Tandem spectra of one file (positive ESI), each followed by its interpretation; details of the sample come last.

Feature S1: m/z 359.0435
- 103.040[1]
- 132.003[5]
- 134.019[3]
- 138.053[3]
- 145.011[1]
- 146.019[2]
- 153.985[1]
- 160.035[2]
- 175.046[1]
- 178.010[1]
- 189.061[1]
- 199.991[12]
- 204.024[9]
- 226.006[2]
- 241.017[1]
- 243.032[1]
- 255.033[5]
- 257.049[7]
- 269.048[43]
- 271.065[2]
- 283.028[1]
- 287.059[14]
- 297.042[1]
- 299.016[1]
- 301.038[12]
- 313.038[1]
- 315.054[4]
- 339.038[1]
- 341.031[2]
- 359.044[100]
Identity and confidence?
Ranked ion formulas (unconfirmed): C14H15O9S+ (83% of fragment height). The first would be C14H14O9S as [M+H]+. If C14H15O9S+: main product ions: 315.054 C13H15O7S+, 301.038 C12H13O7S+, 287.059 C12H15O6S+, 269.048 C12H13O5S+, 257.049 C11H13O5S+, 255.033 C11H11O5S+. RT 1.1 min.

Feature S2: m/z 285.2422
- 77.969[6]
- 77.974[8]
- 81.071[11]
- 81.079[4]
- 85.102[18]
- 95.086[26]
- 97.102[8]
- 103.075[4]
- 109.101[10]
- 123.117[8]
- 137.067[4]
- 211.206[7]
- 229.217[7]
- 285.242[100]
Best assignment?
Fragment formulas: 109.101 C8H13+, 95.086 C7H11+, 85.102 C6H13+, 81.071 C6H9+. Tentatively the lipid MG 14:0 (C17H34O4, [M+H-H2O]+). RT 12.3 min.

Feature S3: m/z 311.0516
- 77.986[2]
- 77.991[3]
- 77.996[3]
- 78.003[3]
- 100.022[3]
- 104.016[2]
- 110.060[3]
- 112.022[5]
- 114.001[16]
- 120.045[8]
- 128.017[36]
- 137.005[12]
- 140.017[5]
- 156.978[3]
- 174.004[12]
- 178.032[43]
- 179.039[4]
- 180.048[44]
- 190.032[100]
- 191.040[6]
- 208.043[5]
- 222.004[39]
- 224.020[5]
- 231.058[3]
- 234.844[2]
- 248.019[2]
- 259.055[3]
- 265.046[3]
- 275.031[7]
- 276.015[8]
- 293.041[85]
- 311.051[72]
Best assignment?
Neutral losses: H2O to 293.041. [M+H]+ of C13H14N2O3S2; best candidate, uncertain: O=C(O)C1CSC(C2CSC(c3ccccc3O)=N2)N1. RT 9.2 min.
Chance of each structure for C13H14N2O3S2 [M+H]+: O=C(O)C1CSC(C2CSC(c3ccccc3O)=N2)N1 0.69; something else 0.31

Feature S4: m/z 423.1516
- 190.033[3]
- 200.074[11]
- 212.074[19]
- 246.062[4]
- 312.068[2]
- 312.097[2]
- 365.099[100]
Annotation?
Ranked ion formulas (unconfirmed): C19H27N4O3S2+ (94% of fragment height). RT 10.7 min.

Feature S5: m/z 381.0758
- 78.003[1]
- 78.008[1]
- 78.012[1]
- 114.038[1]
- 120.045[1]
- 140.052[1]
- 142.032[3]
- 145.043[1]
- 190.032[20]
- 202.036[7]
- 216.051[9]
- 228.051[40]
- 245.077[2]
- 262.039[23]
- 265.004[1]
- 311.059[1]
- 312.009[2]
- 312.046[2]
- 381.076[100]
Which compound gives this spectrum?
Ranked ion formulas (unconfirmed): C16H17N2O7S+ (85% of fragment height). RT 12.0 min.

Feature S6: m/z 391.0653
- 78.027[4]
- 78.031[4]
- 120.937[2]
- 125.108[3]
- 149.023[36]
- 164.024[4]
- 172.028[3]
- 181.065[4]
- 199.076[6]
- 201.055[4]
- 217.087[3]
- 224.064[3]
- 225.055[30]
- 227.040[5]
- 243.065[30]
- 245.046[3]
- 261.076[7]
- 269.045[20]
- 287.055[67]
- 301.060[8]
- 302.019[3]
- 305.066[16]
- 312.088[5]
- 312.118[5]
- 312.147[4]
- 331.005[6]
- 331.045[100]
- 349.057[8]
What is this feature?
Neutral losses: C2H4O2 to 331.045, C3H2O3 to 305.066. Ranked ion formulas (unconfirmed): C18H15O10+ (79% of fragment height); C12H16N4O9P+ (85% of fragment height). The first would be C18H14O10 as [M+H]+. RT 1.3 min.

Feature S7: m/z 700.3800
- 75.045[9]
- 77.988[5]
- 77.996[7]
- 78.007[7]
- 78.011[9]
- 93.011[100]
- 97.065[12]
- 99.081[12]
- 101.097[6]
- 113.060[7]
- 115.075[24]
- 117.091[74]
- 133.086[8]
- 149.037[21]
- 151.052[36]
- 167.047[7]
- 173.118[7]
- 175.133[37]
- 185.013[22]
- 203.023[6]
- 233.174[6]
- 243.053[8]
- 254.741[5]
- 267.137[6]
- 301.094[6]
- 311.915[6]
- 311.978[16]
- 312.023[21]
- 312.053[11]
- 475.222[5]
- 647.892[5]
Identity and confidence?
By mass alone: 117.091 C6H13O2+, 113.060 C6H9O2+, 101.097 C6H13O+, 99.081 C6H11O+, 97.065 C6H9O+, 75.045 C3H7O2+. RT 11.0 min.

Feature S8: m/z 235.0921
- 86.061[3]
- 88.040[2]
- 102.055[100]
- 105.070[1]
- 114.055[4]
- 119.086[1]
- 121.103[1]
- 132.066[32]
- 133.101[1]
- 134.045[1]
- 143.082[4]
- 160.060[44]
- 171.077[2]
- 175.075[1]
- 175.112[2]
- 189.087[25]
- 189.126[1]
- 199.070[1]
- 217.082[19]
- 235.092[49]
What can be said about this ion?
Neutral losses: H2O to 217.082, CH2O2 to 189.087, C2H5NO2 to 160.060. [M+H]+ of C8H14N2O6, probably Ethylenediaminetriacetic acid, O=C(O)CNCCN(CC(=O)O)CC(=O)O. Class: Carboxylic acids and derivatives. RT 1.3 min.
Chance of each structure for C8H14N2O6 [M+H]+: Ethylenediaminetriacetic acid, O=C(O)CNCCN(CC(=O)O)CC(=O)O 0.71; something else 0.29

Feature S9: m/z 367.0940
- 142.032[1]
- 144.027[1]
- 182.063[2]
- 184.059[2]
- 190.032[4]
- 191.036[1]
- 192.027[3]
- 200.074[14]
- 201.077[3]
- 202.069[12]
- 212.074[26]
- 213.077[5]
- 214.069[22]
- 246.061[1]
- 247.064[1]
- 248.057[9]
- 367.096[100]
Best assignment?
Ranked ion formulas (unconfirmed): C14H20N2NaO6S+ (100% of fragment height). RT 10.7 min.

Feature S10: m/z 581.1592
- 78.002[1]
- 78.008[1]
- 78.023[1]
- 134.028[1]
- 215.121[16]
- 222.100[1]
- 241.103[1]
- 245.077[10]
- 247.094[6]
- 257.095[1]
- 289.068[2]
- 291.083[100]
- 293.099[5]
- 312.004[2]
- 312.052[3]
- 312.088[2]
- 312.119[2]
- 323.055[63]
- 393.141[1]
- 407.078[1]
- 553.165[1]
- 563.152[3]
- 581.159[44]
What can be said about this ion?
Possibly a dimer of the ion at 291.083. Ranked ion formulas (unconfirmed): C29H29N2O9S+ (93% of fragment height). RT 4.7 min.

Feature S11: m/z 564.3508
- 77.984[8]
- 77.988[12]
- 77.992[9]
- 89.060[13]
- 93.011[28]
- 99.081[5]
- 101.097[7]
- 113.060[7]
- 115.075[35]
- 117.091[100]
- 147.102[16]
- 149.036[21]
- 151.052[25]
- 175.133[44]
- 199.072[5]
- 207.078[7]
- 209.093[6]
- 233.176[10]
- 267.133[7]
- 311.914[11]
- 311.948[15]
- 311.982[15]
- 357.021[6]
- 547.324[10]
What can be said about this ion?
By mass alone: 147.102 C7H15O3+, 113.060 C6H9O2+, 101.097 C6H13O+, 99.081 C6H11O+, 89.060 C4H9O2+. RT 10.1 min.

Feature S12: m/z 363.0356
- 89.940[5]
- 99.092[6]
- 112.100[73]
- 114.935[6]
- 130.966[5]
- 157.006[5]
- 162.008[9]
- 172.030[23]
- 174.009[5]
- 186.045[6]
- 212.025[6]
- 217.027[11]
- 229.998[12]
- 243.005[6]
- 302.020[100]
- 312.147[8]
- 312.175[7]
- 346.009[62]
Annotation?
By mass alone: 99.092 C5H11N2+. Ranked ion formulas (unconfirmed): C13H13N2NaO7P+ (85% of fragment height); C10H17KN2O8P+ (88% of fragment height). RT 1.0 min.

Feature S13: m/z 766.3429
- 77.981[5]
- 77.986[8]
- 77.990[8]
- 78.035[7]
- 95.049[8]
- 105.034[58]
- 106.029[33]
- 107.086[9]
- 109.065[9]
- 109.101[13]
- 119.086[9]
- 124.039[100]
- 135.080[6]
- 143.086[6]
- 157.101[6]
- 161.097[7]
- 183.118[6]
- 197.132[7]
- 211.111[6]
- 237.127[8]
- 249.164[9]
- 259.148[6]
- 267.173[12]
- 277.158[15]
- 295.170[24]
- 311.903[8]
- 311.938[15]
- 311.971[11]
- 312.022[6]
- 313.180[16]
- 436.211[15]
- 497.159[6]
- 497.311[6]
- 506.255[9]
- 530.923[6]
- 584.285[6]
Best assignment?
By mass alone: 143.086 C11H11+, 119.086 C9H11+, 109.101 C8H13+, 109.065 C7H9O+, 107.086 C8H11+, 95.049 C6H7O+, 78.035 C5H4N+. RT 12.0 min.

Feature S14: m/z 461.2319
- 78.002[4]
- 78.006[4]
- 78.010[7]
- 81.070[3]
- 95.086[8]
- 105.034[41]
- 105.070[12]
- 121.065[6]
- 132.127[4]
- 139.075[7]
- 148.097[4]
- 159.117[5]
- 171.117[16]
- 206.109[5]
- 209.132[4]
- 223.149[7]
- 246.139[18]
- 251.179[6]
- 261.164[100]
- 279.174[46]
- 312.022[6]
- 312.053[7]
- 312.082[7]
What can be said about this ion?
Best ion formula, uncertain: C29H33O5+. RT 11.9 min.

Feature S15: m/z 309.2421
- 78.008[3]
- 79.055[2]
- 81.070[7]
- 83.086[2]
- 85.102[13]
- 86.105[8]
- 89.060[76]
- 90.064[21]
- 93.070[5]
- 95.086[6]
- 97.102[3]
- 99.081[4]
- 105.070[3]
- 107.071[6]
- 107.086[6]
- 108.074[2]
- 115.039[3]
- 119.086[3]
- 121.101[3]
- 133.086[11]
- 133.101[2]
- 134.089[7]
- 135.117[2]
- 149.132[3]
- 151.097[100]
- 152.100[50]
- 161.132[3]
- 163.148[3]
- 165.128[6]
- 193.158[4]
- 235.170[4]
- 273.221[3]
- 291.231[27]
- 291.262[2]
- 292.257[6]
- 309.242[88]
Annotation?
Neutral losses: H2O to 291.231. The ion is C19H33O3+. RT 12.2 min.

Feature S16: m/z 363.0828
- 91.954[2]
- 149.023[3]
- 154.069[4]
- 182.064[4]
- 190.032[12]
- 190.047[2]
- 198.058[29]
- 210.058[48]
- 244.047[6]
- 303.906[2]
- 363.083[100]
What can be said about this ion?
Fragments: 210.058 C10H12NO2S+, 198.058 C9H12NO2S+, 190.032 C10H8NOS+. Likely formula C17H18N2O3S2 ([M+H]+, ion C17H19N2O3S2+). RT 11.9 min.

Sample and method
Instrument: Q Exactive
Preparation in this study: Solid-phase extracted (PPL) seawater DOM; native spray infusion with or without metal mix (Fe) addition; Q Exactive.
Run type: standard
Method: native electrospray, Q Exactive
Dataset: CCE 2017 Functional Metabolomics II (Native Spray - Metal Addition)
